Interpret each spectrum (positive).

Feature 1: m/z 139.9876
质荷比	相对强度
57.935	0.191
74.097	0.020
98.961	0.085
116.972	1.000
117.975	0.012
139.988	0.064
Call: Reads as inorganic or metal-containing ion. RT = 10.1 min

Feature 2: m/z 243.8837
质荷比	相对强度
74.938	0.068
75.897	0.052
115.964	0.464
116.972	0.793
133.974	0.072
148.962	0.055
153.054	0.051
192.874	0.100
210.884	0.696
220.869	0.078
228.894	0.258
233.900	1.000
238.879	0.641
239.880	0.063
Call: Reads as inorganic or metal-containing ion. RT = 10.7 min

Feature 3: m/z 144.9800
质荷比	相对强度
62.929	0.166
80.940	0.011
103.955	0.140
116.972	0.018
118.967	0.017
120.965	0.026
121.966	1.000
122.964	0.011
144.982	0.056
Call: Reads as inorganic or metal-containing ion. This scan alone may not settle the call. RT = 10.7 min

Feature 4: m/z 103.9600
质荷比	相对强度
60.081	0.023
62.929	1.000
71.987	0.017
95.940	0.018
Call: Reads as inorganic or metal-containing ion. This scan alone may not settle the call. RT = 10.7 min

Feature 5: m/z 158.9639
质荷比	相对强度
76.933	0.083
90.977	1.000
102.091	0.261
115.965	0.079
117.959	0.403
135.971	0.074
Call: Reads as inorganic or metal-containing ion. RT = 10.2 min

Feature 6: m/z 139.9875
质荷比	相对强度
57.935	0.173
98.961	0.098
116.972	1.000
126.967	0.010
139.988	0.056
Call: Reads as inorganic or metal-containing ion. RT = 10.6 min

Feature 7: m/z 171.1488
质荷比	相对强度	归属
63.040	0.056
72.045	0.771	C3H6NO+
73.084	0.055
83.085	0.221	C6H11+
89.071	0.898	C3H9N2O+
116.972	0.372
139.988	0.090
148.962	0.067
171.149	1.000	C9H19N2O+ precursor
Call: [M+H]+ of C9H18N2O; best candidate, uncertain: 3-Cyclohexyl-1,1-dimethylurea, CN(C)C(=O)NC1CCCCC1. RT = 10.2 min.
Ranked candidates for C9H18N2O [M+H]+: 3-Cyclohexyl-1,1-dimethylurea, CN(C)C(=O)NC1CCCCC1 57%; something else 43%

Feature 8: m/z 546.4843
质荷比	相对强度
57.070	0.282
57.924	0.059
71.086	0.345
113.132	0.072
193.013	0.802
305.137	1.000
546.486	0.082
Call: By mass alone: 113.132 C8H17+, 71.086 C5H11+, 57.070 C4H9+. Formula: undetermined. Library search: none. RT = 10.1 min

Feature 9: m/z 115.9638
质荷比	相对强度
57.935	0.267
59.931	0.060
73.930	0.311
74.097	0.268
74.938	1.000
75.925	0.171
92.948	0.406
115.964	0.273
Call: Reads as inorganic or metal-containing ion. RT = 10.6 min

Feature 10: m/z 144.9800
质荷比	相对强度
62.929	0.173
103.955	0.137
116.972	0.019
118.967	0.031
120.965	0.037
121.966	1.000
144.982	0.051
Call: Reads as inorganic or metal-containing ion. RT = 10.1 min

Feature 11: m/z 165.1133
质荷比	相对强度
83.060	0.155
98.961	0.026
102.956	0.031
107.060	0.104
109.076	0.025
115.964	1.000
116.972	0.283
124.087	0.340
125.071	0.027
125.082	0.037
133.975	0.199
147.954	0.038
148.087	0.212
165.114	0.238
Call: Tentative composition C8H13N4+. Some main peaks are unassigned, so the spectrum may be mixed. RT = 10.7 min

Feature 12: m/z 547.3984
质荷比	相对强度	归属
57.070	0.227	C4H9+
71.086	0.364	C5H11+
72.090	0.013
113.133	0.099	C8H17+
189.844	0.011
193.013	0.798	C9H5O5+
194.018	0.016
211.022	0.013
233.243	0.012
305.138	1.000	C17H21O5+
306.141	0.084
307.227	0.011
323.147	0.015
Call: Ion C33H55O6+, likely [M+H]+ of C33H54O6; structure open. RT = 10.2 min.
Ranked candidates for C33H54O6 [M+H]+: Tris(2-ethylhexyl)trimellitate, CCCCC(CC)COC(=O)c1ccc(C(=O)OCC(CC)CCCC)c(C(=O)OCC(CC)CCCC)c1 30%; tris(6-methylheptyl) benzene-1,2,4-tricarboxylate, CC(C)CCCCCOC(=O)c1ccc(C(=O)OCCCCCC(C)C)c(C(=O)OCCCCCC(C)C)c1 12%; trioctyl benzene-1,2,4-tricarboxylate, CCCCCCCCOC(=O)c1ccc(C(=O)OCCCCCCCC)c(C(=O)OCCCCCCCC)c1 11%; tris(2-ethylhexyl) benzene-1,2,3-tricarboxylate, CCCCC(CC)COC(=O)c1cccc(C(=O)OCC(CC)CCCC)c1C(=O)OCC(CC)CCCC 4%; tris(6-methylheptyl) benzene-1,2,3-tricarboxylate, CC(C)CCCCCOC(=O)c1cccc(C(=O)OCCCCCC(C)C)c1C(=O)OCCCCCC(C)C 4%; something else 39%

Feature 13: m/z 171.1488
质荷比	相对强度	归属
55.055	0.065	C4H7+
59.950	0.040
72.045	0.670	C3H6NO+
82.929	0.057
83.086	0.100	C6H11+
89.071	0.948	C3H9N2O+
116.972	0.342
171.149	1.000	C9H19N2O+ precursor
Call: [M+H]+ of C9H18N2O; best candidate, uncertain: 3-Cyclohexyl-1,1-dimethylurea, CN(C)C(=O)NC1CCCCC1. RT = 10.7 min.
Ranked candidates for C9H18N2O [M+H]+: 3-Cyclohexyl-1,1-dimethylurea, CN(C)C(=O)NC1CCCCC1 57%; something else 43%

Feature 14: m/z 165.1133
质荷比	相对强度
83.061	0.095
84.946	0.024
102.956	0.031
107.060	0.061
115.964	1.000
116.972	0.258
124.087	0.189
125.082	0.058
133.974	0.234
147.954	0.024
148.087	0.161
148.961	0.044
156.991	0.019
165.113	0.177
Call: Tentative composition C8H13N4+. This scan alone may not settle the call. Some main peaks are unassigned, so the spectrum may be mixed. RT = 10.2 min

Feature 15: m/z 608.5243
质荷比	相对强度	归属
64.005	0.035
64.938	0.035
209.117	0.653	C12H17O3+
237.112	1.000	C13H17O4+
293.173	0.193
311.699	0.047
325.989	0.041
486.325	0.045
507.409	0.047
Call: Tentative composition C37H70NO5+. RT = 10.3 min

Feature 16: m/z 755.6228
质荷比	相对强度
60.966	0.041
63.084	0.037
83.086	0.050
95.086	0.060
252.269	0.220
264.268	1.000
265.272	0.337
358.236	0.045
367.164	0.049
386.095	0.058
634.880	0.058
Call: A weak lead: HexCer 38:2;O2, C44H83NO8, [M+H]+. What was isolated is the M+1 isotope of that ion. RT = 10.5 min

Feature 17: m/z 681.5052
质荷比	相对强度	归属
55.058	0.052
57.070	0.080	C4H9+
69.900	0.055
71.086	0.052	C5H11+
80.026	0.064
123.963	0.052
341.209	1.000	C20H30NaO3+
397.235	0.294	C23H34NaO4+
626.999	0.064
681.507	0.777	C41H70NaO6+ precursor
Call: Tentative composition C41H70NaO6+. RT = 10.1 min

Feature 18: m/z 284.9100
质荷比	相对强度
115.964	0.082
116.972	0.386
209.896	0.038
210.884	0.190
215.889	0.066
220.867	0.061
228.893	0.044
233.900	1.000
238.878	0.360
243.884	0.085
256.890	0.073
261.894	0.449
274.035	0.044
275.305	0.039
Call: Reads as inorganic or metal-containing ion. RT = 10.9 min

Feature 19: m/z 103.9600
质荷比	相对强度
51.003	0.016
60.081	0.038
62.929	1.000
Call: Reads as inorganic or metal-containing ion. This scan alone may not settle the call. RT = 10.2 min

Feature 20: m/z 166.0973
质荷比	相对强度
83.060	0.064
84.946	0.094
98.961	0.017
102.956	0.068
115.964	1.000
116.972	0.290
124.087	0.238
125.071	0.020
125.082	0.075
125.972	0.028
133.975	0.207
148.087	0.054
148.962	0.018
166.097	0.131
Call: Composition C8H12N3O+; not identified further. This scan alone may not settle the call. Some main peaks are unassigned, so the spectrum may be mixed. RT = 10.5 min

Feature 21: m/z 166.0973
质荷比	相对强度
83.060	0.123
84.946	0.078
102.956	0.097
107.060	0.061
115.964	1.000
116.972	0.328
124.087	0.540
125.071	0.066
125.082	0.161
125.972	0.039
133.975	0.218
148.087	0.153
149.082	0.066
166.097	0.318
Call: Tentative composition C8H12N3O+. This scan alone may not settle the call. Some main peaks are unassigned, so the spectrum may be mixed. RT = 11.0 min

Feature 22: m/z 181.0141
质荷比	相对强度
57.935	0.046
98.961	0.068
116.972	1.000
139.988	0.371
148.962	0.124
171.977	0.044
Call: Reads as inorganic or metal-containing ion. RT = 10.7 min

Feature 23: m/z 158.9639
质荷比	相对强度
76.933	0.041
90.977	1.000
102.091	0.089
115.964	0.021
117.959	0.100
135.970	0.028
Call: Reads as inorganic or metal-containing ion. RT = 10.8 min

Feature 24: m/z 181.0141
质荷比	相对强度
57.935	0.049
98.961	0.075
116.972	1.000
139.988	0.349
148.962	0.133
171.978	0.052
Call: Reads as inorganic or metal-containing ion. RT = 10.1 min

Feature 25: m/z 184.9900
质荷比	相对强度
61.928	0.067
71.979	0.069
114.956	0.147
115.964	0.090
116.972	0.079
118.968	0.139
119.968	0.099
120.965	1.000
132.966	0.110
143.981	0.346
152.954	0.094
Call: Reads as inorganic or metal-containing ion. RT = 10.7 min

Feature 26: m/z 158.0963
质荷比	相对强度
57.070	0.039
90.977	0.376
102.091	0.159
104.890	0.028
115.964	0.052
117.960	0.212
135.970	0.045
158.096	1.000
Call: Reads as inorganic or metal-containing ion. This scan alone may not settle the call. RT = 10.4 min

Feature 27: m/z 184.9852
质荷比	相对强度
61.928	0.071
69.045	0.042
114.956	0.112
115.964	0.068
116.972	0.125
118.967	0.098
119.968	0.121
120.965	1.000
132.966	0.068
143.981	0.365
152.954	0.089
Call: Reads as inorganic or metal-containing ion. RT = 10.2 min

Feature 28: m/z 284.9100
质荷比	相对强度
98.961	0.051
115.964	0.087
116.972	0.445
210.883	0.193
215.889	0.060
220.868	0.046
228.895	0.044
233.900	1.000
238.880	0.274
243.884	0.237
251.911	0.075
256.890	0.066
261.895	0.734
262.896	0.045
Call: Reads as inorganic or metal-containing ion. RT = 10.4 min

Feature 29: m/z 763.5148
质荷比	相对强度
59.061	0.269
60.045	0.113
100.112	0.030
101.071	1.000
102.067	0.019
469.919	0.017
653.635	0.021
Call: By mass alone: 101.071 C4H9N2O+, 60.045 C2H6NO+, 59.061 C2H7N2+. Formula: undetermined. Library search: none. RT = 10.6 min

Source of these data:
Source: Mus musculus
Acquired on: Q Exactive
Preparation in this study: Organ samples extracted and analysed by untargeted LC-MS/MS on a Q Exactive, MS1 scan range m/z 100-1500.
Sex: female
Dataset: ABX 3D Mouse Plates 22-28
Tags: 3DMouse
Repository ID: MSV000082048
